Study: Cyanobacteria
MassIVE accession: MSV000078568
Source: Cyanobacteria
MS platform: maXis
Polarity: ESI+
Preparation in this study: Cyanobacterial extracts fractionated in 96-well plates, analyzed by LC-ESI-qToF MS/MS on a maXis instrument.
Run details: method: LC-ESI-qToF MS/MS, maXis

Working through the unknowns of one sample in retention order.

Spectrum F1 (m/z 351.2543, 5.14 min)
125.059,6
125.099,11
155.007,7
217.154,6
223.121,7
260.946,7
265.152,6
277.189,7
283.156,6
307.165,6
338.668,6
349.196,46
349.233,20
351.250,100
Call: Ion formula probably C19H36NaO4+. Another ion of the same compound would help confirm this.

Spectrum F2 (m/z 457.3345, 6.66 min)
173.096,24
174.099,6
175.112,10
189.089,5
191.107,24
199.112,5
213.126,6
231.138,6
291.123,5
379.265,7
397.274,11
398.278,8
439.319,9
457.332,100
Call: Ion formula probably C29H45O4+.
Peak assignments: 457.332 precursor; 439.319 C29H43O3+ (H2O lost); 397.274 C26H37O3+ (C3H8O lost); 379.265 C26H35O2+ (C3H10O2 lost); 231.138 C15H19O2+; 213.126 C15H17O+; 199.112 C14H15O+; 191.107 C12H15O2+; 189.089 C12H13O2+; 175.112 C12H15O+; 173.096 C12H13O+

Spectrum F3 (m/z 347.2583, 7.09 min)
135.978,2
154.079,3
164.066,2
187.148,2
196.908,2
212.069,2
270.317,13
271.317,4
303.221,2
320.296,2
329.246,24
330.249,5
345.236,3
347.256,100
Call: Ion formula probably C22H35O3+.
Peak assignments: 347.256 precursor; 329.246 C22H33O2+ (H2O lost); 187.148 C14H19+

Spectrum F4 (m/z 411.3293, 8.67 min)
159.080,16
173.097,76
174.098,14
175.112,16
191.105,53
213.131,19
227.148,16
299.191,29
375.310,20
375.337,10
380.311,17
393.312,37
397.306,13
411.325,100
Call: Ion formula probably C28H43O2+.
Peak assignments: 411.325 precursor; 397.306 C27H41O2+ (CH2 lost); 393.312 C28H41O+ (H2O lost); 191.105 C12H15O2+; 175.112 C12H15O+; 173.097 C12H13O+; 159.080 C11H11O+
Candidates for C28H44O3 [M+H-H2O]+, with the chance of each: 0.30 Ergosterol peroxide, CC(C)C(C)C=CC(C)C1CCC2C1(C)CCC1C23C=CC2(CC(O)CCC12C)OO3; 0.70 none of these

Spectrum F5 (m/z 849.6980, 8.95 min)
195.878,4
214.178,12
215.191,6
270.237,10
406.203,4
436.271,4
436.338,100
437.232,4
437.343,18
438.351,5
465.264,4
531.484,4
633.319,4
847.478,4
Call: Ion formula probably C55H93O6+.
Peak assignments: 437.232 C27H33O5+

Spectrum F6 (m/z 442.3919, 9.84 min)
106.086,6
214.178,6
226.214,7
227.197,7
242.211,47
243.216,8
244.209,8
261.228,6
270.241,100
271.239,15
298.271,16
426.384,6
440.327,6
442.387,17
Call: Ion formula probably C26H52NO4+.
Peak assignments: 442.387 precursor; 298.271 C18H36NO2+; 270.241 C16H32NO2+; 242.211 C14H28NO2+; 226.214 C14H28NO+; 214.178 C12H24NO2+; 106.086 C4H12NO2+

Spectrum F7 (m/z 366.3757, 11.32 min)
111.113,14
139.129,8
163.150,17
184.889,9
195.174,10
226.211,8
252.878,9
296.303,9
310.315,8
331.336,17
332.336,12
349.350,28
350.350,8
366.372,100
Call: Probably FA 24:1 amide, C24H47NO, as [M+H]+.
